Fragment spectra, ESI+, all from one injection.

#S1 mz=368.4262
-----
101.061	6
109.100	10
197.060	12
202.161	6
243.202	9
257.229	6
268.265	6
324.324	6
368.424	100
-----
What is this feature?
Ion formula probably C25H54N+. Eluted at 61 s.

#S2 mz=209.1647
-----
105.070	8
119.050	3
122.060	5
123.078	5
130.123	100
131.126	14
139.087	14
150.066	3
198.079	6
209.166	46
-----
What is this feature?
Ion C12H21N2O+, likely [M+H]+ of C12H20N2O; structure open. Confidence 0.71. Eluted at 165 s.
Peak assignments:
209.166 C12H21N2O+ precursor
139.087 C7H11N2O+
130.123 C7H16NO+
122.060 C7H8NO+
105.070 C8H9+

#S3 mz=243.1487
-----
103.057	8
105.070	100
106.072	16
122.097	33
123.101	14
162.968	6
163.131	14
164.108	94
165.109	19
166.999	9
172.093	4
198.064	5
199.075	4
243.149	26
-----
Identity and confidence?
Tentative formulas, best first: C15H19N2O+ (45% of fragment height). Top candidate: [M+H]+ of C15H18N2O. If C15H19N2O+: peaks explained: 164.108 C10H14NO+, 122.097 C8H12N+, 105.070 C8H9+. Eluted at 169 s.

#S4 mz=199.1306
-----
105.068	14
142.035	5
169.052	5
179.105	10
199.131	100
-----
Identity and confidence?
Ion C9H20NaO3+, likely [M+Na]+ of C9H20O3; structure open. Eluted at 173 s.

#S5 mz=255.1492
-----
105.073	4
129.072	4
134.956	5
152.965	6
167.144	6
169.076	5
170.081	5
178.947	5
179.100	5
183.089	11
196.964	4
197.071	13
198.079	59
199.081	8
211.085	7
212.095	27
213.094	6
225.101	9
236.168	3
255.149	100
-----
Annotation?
Ion C16H19N2O+, likely [M+H]+ of C16H18N2O; structure open. This scan alone may not settle the call. Confidence 0.74. Eluted at 173 s.
Peak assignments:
255.149 C16H19N2O+ precursor
225.101 C14H13N2O+
212.095 C13H12N2O+•
198.079 C12H10N2O+•
197.071 C12H9N2O+
169.076 C11H9N2+

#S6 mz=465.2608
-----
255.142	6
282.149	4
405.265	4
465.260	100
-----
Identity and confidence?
Composition C24H42KO6+; not identified further. This ion alone may not settle the call. Eluted at 333 s.

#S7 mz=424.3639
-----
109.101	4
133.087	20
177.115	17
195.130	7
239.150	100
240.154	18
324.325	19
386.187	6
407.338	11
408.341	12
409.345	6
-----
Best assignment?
Likely Laureth-5, CCCCCCCCCCCCOCCOCCOCCOCCOCCO or a close isomer (C22H46O6, [M+NH4]+). Likely class: Organooxygen compounds. Confidence 0.74. Eluted at 389 s.
Peak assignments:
407.338 C22H47O6+
324.325 C21H42NO+
239.150 C10H23O6+
109.101 C8H13+
Candidates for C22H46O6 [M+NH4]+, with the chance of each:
Laureth-5, CCCCCCCCCCCCOCCOCCOCCOCCOCCO 0.42
CCCCCCCCCCC(C)OCCOCCOCCOCCOCCO 0.19
none of these 0.39

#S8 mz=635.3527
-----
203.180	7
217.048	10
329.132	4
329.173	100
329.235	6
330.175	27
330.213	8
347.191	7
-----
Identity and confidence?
Ion formula probably C36H52NaO8+. Confidence 0.64. Eluted at 441 s.
Peak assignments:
217.048 C10H10NaO4+
203.180 C15H23+

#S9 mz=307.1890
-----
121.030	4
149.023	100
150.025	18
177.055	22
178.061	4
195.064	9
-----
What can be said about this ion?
[M+H]+ of C18H26O4; a weak lead is 2-O-(3-methylbutyl) 1-O-pentyl benzene-1,2-dicarboxylate, CCCCCOC(=O)c1ccccc1C(=O)OCCC(C)C or something close to it. Likely class: Benzene and substituted derivatives. Confidence 0.51. Eluted at 441 s.
Peak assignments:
195.064 C10H11O4+
177.055 C10H9O3+
149.023 C8H5O3+

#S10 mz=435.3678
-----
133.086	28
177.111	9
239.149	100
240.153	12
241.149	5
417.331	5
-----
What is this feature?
[M+H]+ of C24H50O6; a weak lead is CCCCCCCCCCCCCCOCCOCCOCCOCCOCCO or something close to it. Likely class: Organooxygen compounds. Confidence 0.51. Eluted at 469 s.
Peak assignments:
239.149 C10H23O6+
Candidates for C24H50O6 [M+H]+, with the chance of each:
CCCCCCCCCCCCCCOCCOCCOCCOCCOCCO 0.51
none of these 0.49

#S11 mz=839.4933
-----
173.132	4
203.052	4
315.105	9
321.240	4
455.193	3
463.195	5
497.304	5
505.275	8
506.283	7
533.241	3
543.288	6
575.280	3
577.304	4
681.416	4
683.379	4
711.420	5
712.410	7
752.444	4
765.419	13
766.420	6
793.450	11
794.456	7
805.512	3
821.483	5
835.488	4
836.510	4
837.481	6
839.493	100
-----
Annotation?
Neutral losses: H2O to 821.483, C2H6O to 793.450. By mass alone: 173.132 C13H17+. Eluted at 520 s.

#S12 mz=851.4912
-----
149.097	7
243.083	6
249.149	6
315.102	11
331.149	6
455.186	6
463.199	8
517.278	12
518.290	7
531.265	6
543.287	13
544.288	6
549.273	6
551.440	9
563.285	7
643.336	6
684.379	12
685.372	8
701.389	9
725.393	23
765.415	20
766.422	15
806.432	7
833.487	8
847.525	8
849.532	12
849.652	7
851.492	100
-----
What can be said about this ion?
Neutral losses: C2H7N to 806.432. By mass alone: 149.097 C10H13O+. Eluted at 521 s.

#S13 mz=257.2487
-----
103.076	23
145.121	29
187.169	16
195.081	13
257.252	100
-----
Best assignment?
Ion formula probably C16H33O2+. This scan alone may not settle the call. Eluted at 545 s.

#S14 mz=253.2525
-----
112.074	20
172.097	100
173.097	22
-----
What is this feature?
Ion formula probably C17H33O+. Much of the strong signal is not assigned to this ion. Eluted at 552 s.

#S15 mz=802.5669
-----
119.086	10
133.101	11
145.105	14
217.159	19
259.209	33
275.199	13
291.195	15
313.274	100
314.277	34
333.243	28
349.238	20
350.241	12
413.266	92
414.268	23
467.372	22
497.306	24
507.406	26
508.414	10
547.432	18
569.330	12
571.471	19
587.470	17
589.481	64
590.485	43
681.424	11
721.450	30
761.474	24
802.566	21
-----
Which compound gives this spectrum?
By mass alone: 133.101 C10H13+, 119.086 C9H11+. Eluted at 595 s.

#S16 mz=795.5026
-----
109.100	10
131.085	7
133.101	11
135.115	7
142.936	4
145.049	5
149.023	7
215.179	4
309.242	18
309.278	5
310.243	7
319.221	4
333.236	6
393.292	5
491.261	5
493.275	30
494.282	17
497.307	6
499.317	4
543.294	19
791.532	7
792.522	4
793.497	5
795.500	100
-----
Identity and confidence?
By mass alone: 133.101 C10H13+, 131.085 C10H11+. Eluted at 619 s.

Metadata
Organism: Cyanobacteria
Acquired on: maXis
Study: Cyanobacteria Plate 32 33 34
